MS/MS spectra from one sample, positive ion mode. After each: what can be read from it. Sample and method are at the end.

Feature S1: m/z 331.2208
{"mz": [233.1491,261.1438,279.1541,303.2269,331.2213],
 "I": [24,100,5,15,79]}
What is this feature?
Precursor loses CO to 303.2269. Tentative formulas, best first: C19H32NaO3+ (score 0.28, explains 91%). RT = 913 s

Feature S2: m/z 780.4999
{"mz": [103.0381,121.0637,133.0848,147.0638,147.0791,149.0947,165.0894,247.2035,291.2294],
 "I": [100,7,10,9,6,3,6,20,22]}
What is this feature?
Fragments with one fitting formula: 133.0848 C6H13O3+, 121.0637 C8H9O+, 103.0381 C4H7O3+. RT = 915 s

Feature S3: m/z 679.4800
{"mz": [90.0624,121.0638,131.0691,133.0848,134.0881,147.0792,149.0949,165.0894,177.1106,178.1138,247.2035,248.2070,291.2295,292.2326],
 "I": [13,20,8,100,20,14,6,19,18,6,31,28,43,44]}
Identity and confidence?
Fragments with one fitting formula: 149.0949 C10H13O+, 133.0848 C6H13O3+, 131.0691 C6H11O3+, 121.0638 C8H9O+. Possible markers: 133.0848 (polyethylene glycol unit). RT = 915 s

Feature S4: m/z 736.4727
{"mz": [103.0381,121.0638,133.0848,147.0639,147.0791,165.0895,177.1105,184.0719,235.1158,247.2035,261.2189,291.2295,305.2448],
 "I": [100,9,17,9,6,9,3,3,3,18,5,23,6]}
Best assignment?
Tentative formulas, best first: C44H66NO8+ (score 0.55, explains 95%). Top candidate: [M+H]+ of C44H65NO8. Assuming C44H66NO8+: main product ions: 305.2448 C20H33O2+, 291.2295 C19H31O2+, 261.2189 C18H29O+, 247.2035 C17H27O+, 165.0895 C10H13O2+, 147.0791 C10H11O+, 147.0639 C6H11O4+, 121.0638 C8H9O+, 103.0381 C4H7O3+. RT = 920 s

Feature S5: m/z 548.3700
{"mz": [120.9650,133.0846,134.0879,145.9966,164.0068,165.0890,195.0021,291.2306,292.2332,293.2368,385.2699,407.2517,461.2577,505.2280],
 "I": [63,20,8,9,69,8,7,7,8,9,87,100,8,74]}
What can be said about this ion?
Fragments with one fitting formula: 133.0846 C6H13O3+. Possible markers: 133.0846 (polyethylene glycol unit). RT = 922 s

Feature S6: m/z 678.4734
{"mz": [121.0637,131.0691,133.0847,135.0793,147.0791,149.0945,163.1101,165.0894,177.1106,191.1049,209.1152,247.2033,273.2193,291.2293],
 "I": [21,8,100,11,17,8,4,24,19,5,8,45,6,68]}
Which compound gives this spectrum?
Tentatively CCCCCCCCCc1ccc(OCCOCCOCCOCCOCCOCCOCCOCCOCCOCCO)cc1 or a related isomer (C35H64O11, [M+NH4]+). Class: Phenol ethers. Estimated probability 0.53. RT = 923 s.
Peaks:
291.2293 C19H31O2+
273.2193 C19H29O+
247.2033 C17H27O+
209.1152 C12H17O3+
191.1049 C12H15O2+
177.1106 C8H17O4+
165.0894 C10H13O2+
163.1101 C11H15O+
149.0945 C10H13O+
147.0791 C10H11O+
135.0793 C9H11O+
133.0847 C6H13O3+
131.0691 C6H11O3+
121.0637 C8H9O+
Chance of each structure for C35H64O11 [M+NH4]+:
CCCCCCCCCc1ccc(OCCOCCOCCOCCOCCOCCOCCOCCOCCOCCO)cc1, p=0.34
CC(C)CC(C)CC(C)c1ccc(OCCOCCOCCOCCOCCOCCOCCOCCOCCOCCO)cc1, p=0.06
CCC(C)CCC(CC)c1ccc(OCCOCCOCCOCCOCCOCCOCCOCCOCCOCCO)cc1, p=0.06
CCCCCCC(C)(C)c1ccc(OCCOCCOCCOCCOCCOCCOCCOCCOCCOCCO)cc1, p=0.04
CC(C)CCCCCCc1ccc(OCCOCCOCCOCCOCCOCCOCCOCCOCCOCCO)cc1, p=0.03
none of these, p=0.47

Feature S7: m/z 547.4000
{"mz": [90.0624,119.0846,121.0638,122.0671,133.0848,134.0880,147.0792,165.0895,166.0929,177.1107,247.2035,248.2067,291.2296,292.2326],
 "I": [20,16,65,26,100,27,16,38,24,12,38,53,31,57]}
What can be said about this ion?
Fragments with one fitting formula: 133.0848 C6H13O3+, 121.0638 C8H9O+, 119.0846 C9H11+. Possible markers: 133.0848 (polyethylene glycol unit). RT = 923 s

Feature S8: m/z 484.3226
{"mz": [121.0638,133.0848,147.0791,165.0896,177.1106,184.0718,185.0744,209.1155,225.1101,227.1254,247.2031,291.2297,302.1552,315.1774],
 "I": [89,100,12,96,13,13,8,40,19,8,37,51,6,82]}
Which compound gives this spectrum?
Tentative formulas, best first: C26H46NO7+ (score 0.80, explains 85%). Assuming C26H46NO7+: fragment formulas: 315.1774 C16H27O6+, 291.2297 C19H31O2+, 247.2031 C17H27O+, 227.1254 C12H19O4+, 225.1101 C12H17O4+, 209.1155 C12H17O3+, 165.0896 C10H13O2+, 147.0791 C10H11O+, 121.0638 C8H9O+. RT = 924 s

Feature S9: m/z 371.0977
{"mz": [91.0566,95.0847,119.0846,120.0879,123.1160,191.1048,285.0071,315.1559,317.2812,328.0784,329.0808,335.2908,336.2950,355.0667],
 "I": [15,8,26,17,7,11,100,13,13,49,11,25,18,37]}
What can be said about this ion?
Reads as siloxane background ion. A better scan would help confirm this. Estimated probability 0.93. RT = 924 s

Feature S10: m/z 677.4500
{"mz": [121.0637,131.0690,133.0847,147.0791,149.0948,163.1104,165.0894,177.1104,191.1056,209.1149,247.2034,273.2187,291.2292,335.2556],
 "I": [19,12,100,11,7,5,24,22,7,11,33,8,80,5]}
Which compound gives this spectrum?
Tentative formulas, best first: C46H61O4+ (score 0.63, explains 90%). Top candidate: [M+H]+ of C46H60O4. Assuming C46H61O4+: peaks explained: 335.2556 C21H35O3+, 291.2292 C19H31O2+, 273.2187 C19H29O+, 247.2034 C17H27O+, 209.1149 C12H17O3+, 191.1056 C12H15O2+, 165.0894 C10H13O2+, 163.1104 C11H15O+, 149.0948 C10H13O+, 147.0791 C10H11O+, 131.0690 C6H11O3+, 121.0637 C8H9O+. RT = 925 s

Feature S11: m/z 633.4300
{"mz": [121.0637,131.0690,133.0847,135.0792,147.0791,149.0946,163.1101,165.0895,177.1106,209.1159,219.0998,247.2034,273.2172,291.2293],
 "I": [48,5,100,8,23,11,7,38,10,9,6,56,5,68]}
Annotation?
Tentative composition C32H61N2O10+. Estimated probability 0.57. RT = 927 s.
Peaks:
291.2293 C19H31O2+
247.2034 C17H27O+
219.0998 C13H15O3+
209.1159 C12H17O3+
177.1106 C8H17O4+
165.0895 C10H13O2+
163.1101 C11H15O+
149.0946 C10H13O+
147.0791 C10H11O+
135.0792 C9H11O+
133.0847 C6H13O3+
131.0690 C6H11O3+
121.0637 C8H9O+
Chance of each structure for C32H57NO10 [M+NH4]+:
CCCCCCCCCc1ccc(OCCOCCOCCOCCOCCOCCOCCOCCOC(N)=O)cc1 (in silico), p=0.18
none of these, p=0.82

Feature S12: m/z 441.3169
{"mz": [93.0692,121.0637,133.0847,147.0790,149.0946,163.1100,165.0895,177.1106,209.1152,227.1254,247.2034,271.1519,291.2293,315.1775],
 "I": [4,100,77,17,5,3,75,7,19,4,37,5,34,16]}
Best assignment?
Tentatively CCCCCCCCCc1ccc(OCCOCCOCCOCCOCCO)cc1 or a related isomer (C25H44O6, [M+H]+). Class: Phenol ethers. Estimated probability 0.52. RT = 929 s.
Peaks:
315.1775 C16H27O6+
291.2293 C19H31O2+
271.1519 C14H23O5+
247.2034 C17H27O+
227.1254 C12H19O4+
209.1152 C12H17O3+
165.0895 C10H13O2+
149.0946 C10H13O+
147.0790 C10H11O+
121.0637 C8H9O+
93.0692 C7H9+
Chance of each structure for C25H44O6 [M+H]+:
CCCCCCCCCc1ccc(OCCOCCOCCOCCOCCO)cc1, p=0.12
CCCCCCC(C)(C)c1ccc(OCCOCCOCCOCCOCCO)cc1, p=0.09
CCC(C)CCC(CC)c1ccc(OCCOCCOCCOCCOCCO)cc1, p=0.04
none of these, p=0.75

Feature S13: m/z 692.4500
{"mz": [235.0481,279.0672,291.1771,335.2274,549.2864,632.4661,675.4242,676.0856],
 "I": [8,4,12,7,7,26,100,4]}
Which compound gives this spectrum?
Precursor loses NH3 to 675.4242. RT = 934 s

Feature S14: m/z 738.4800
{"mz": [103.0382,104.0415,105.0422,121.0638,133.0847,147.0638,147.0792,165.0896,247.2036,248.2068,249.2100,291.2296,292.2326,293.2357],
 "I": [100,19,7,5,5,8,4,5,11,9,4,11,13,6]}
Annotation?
Fragments with one fitting formula: 147.0638 C6H11O4+, 133.0847 C6H13O3+, 121.0638 C8H9O+, 103.0382 C4H7O3+. RT = 934 s

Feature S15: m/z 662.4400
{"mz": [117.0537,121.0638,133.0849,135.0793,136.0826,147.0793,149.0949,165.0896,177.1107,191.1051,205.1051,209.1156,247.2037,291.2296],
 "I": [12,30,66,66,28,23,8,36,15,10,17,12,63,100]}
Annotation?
Fragments with one fitting formula: 149.0949 C10H13O+, 135.0793 C9H11O+, 133.0849 C6H13O3+, 121.0638 C8H9O+, 117.0537 C5H9O3+. Possible markers: 133.0849 (polyethylene glycol unit). Tentative formulas, best first: C34H64NO11+ (score 0.17, explains 88%). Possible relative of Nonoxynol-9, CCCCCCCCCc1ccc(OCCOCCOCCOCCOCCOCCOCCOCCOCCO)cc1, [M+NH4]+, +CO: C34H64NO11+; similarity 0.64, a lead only. RT = 935 s

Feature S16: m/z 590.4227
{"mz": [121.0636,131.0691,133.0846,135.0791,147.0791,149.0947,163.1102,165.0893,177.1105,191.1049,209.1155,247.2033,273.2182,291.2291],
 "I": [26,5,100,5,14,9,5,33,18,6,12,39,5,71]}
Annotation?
Tentatively CCCCCCCCCc1ccc(OCCOCCOCCOCCOCCOCCOCCOCCO)cc1 or a related isomer (C31H56O9, [M+NH4]+). Estimated probability 0.52. RT = 937 s.
Peaks:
291.2291 C19H31O2+
273.2182 C19H29O+
247.2033 C17H27O+
209.1155 C12H17O3+
191.1049 C12H15O2+
165.0893 C10H13O2+
163.1102 C11H15O+
149.0947 C10H13O+
147.0791 C10H11O+
135.0791 C9H11O+
131.0691 C6H11O3+
121.0636 C8H9O+
Chance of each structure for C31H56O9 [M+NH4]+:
CCCCCCCCCc1ccc(OCCOCCOCCOCCOCCOCCOCCOCCO)cc1, p=0.26
CCCCCCC(C)(C)c1ccc(OCCOCCOCCOCCOCCOCCOCCOCCO)cc1, p=0.06
CCC(C)CCC(CC)c1ccc(OCCOCCOCCOCCOCCOCCOCCOCCO)cc1, p=0.04
CCCCC(CCCC)c1ccc(OCCOCCOCCOCCOCCOCCOCCOCCO)cc1, p=0.04
CCCCCC(C)(CC)c1ccc(OCCOCCOCCOCCOCCOCCOCCOCCO)cc1, p=0.03
none of these, p=0.57

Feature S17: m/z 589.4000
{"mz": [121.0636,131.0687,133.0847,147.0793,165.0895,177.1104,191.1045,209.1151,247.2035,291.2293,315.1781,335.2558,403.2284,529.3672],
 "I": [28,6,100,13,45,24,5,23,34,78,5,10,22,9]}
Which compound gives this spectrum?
C30H57N2O9+; most likely C30H53NO9 as [M+NH4]+. No structure assigned. Estimated probability 0.80. RT = 939 s.
Peaks:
403.2284 C20H35O8+
335.2558 C21H35O3+
315.1781 C16H27O6+
291.2293 C19H31O2+
247.2035 C17H27O+
209.1151 C12H17O3+
191.1045 C12H15O2+
177.1104 C8H17O4+
165.0895 C10H13O2+
147.0793 C10H11O+
133.0847 C6H13O3+
131.0687 C6H11O3+
121.0636 C8H9O+
Chance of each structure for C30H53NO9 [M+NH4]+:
CCCCCCCCCc1ccc(OCCOCCOCCOCCOCCOCCOCCOC(N)=O)cc1 (in silico), p=0.11
none of these, p=0.89

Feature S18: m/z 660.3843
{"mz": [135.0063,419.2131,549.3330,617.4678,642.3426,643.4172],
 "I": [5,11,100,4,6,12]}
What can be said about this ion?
C40H54NO7+; most likely C40H50O7 as [M+NH4]+. No structure assigned. A better scan would help confirm this. Estimated probability 0.92. RT = 940 s.
Peaks:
549.3330 C38H45O3+
Chance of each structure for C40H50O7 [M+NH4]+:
CCCCOCC(O)COc1ccc(C(C)(C)c2ccc(OCC(O)COc3ccc(C(C)(C)c4ccc(O)cc4)cc3)cc2)cc1 (in silico), p=0.15
none of these, p=0.85

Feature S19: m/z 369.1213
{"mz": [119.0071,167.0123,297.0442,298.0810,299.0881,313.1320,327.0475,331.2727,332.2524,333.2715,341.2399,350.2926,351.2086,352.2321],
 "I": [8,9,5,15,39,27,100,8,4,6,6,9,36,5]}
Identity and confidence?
Tentative composition C21H22O4P+. A better scan would help confirm this. RT = 942 s

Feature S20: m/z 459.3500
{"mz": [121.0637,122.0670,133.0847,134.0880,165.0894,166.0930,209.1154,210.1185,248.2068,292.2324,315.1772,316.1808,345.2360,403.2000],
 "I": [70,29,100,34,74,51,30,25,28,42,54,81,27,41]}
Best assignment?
Fragments with one fitting formula: 133.0847 C6H13O3+, 121.0637 C8H9O+. Possible markers: 133.0847 (polyethylene glycol unit). RT = 953 s

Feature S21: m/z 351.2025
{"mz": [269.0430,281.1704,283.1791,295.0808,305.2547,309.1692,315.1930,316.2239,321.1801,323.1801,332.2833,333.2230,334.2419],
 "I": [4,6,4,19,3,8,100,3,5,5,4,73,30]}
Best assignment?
Tentative composition C22H27N2O2+. A better scan would help confirm this. Much of the strong signal is not assigned to this ion. RT = 955 s

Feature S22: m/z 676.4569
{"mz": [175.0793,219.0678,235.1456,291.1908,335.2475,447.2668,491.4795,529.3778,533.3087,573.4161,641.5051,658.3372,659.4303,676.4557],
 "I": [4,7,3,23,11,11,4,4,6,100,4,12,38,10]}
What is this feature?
The ion is C35H66NO11+. A better scan would help confirm this. RT = 957 s

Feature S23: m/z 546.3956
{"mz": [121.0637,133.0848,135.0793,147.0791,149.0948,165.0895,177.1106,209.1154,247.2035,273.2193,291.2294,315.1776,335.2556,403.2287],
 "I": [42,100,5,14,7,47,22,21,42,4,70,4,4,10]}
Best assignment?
Tentatively CCCCCCCCCc1ccc(OCCOCCOCCOCCOCCOCCOCCO)cc1 or a related isomer (C29H52O8, [M+NH4]+). Estimated probability 0.51. RT = 958 s.
Peaks:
403.2287 C20H35O8+
315.1776 C16H27O6+
291.2294 C19H31O2+
247.2035 C17H27O+
209.1154 C12H17O3+
165.0895 C10H13O2+
149.0948 C10H13O+
147.0791 C10H11O+
135.0793 C9H11O+
121.0637 C8H9O+
Chance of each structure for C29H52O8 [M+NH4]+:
CCCCCCCCCc1ccc(OCCOCCOCCOCCOCCOCCOCCO)cc1, p=0.17
CCCCCCC(C)(C)c1ccc(OCCOCCOCCOCCOCCOCCOCCO)cc1, p=0.17
none of these, p=0.66

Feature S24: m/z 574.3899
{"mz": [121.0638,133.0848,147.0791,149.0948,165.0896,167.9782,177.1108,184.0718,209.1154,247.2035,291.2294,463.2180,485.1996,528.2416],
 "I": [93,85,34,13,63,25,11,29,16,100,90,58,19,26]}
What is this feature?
Tentatively CCCCCCCCCc1ccc(OCCOCCOCCOCCOCCOCCOCCC(=O)O)cc1 (C30H52O9, [M+NH4]+). Estimated probability 0.56. RT = 965 s.
Peaks:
291.2294 C19H31O2+
247.2035 C17H27O+
209.1154 C12H17O3+
184.0718 C9H12O4+•
177.1108 C8H17O4+
165.0896 C10H13O2+
149.0948 C10H13O+
147.0791 C10H11O+
133.0848 C6H13O3+
121.0638 C8H9O+
Chance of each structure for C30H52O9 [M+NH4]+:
CCCCCCCCCc1ccc(OCCOCCOCCOCCOCCOCCOCCC(=O)O)cc1, p=0.56
CCCCCCCCCc1ccc(OCCOCCOCCOCCOCCOCCOCC(=O)OC)cc1, p=0.04
none of these, p=0.40

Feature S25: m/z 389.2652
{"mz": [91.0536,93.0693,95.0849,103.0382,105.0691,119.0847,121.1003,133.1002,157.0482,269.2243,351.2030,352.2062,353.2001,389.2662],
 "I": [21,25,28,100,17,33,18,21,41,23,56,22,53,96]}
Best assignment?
Fragments with one fitting formula: 157.0482 C7H9O4+, 133.1002 C10H13+, 121.1003 C9H13+, 119.0847 C9H11+, 105.0691 C8H9+, 103.0382 C4H7O3+, 95.0849 C7H11+, 93.0693 C7H9+, 91.0536 C7H7+. Possible markers: 91.0536 (benzyl or tropylium). RT = 966 s

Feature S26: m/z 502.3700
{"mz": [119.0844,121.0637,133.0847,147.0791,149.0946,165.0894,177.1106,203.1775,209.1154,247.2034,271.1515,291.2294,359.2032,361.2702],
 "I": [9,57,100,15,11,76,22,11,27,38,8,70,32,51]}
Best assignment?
Tentatively CCCCCCCCCc1ccc(OCCOCCOCCOCCOCCOCCO)cc1 or a related isomer (C27H48O7, [M+NH4]+). Class: Benzene and substituted derivatives. Estimated probability 0.51. RT = 969 s.
Peaks:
359.2032 C18H31O7+
271.1515 C14H23O5+
247.2034 C17H27O+
209.1154 C12H17O3+
203.1775 C15H23+
165.0894 C10H13O2+
149.0946 C10H13O+
147.0791 C10H11O+
121.0637 C8H9O+
119.0844 C9H11+
Chance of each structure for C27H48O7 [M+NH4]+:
CCCCCCCCCc1ccc(OCCOCCOCCOCCOCCOCCO)cc1, p=0.37
CCCCCCC(C)(C)c1ccc(OCCOCCOCCOCCOCCOCCO)cc1, p=0.29
CCC(C)CCC(CC)c1ccc(OCCOCCOCCOCCOCCOCCO)cc1, p=0.04
none of these, p=0.30

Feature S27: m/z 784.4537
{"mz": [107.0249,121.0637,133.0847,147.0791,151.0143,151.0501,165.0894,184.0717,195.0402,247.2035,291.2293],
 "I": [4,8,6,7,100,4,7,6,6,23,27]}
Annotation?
Fragments with one fitting formula: 133.0847 C6H13O3+, 121.0637 C8H9O+. RT = 970 s

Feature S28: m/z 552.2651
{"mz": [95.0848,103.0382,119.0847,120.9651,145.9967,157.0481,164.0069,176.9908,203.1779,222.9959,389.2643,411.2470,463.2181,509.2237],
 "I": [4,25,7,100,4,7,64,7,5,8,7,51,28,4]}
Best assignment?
C26H44NNaO8P+; most likely C26H44NO8P as [M+Na]+. No structure assigned. Class: Glycerophospholipids. Estimated probability 0.96. RT = 970 s.
Peaks:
509.2237 C24H39NaO8P+ loss of C2H5N
463.2181 C23H37NaO6P+ loss of C3H7NO2
411.2470 C24H36NaO4+
222.9959 C4H9NaO7P+
203.1779 C15H23+
176.9908 C3H7NaO5P+
164.0069 C2H8NNaO4P+
157.0481 C7H9O4+
145.9967 C2H6NNaO3P+
119.0847 C9H11+
103.0382 C4H7O3+
95.0848 C7H11+
Chance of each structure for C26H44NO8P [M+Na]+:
CCCCCC=CCC=CCC=CCC=CCCCC(=O)OC(COC=O)COP(=O)(O)OCCN (in silico), p=0.14
CCCCCC=CCC=CCC=CCC=CCCCC(=O)OCC(COP(=O)(O)OCCN)OC=O (in silico), p=0.06
none of these, p=0.80

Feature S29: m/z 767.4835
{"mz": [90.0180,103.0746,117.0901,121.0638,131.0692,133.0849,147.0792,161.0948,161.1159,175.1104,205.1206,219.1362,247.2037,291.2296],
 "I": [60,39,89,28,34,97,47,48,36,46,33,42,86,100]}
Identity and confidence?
Fragments with one fitting formula: 161.1159 C8H17O3+, 133.0849 C6H13O3+, 131.0692 C6H11O3+, 121.0638 C8H9O+, 117.0901 C6H13O2+, 103.0746 C5H11O2+. Possible markers: 133.0849 (polyethylene glycol unit). RT = 975 s

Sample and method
Sample origin: Homo sapiens
Mass spectrometer: LTQ Orbitrap Velos
Preparation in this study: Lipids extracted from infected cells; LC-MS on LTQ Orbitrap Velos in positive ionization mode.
Time: 48 h post-infection
Method: lipidomics, positive ionization, LTQ Orbitrap Velos
Dose: MOI 5
Treatment: icSARS-CoV delta ORF6 mutant infection
Material: cells
Strain: 2B4
Title: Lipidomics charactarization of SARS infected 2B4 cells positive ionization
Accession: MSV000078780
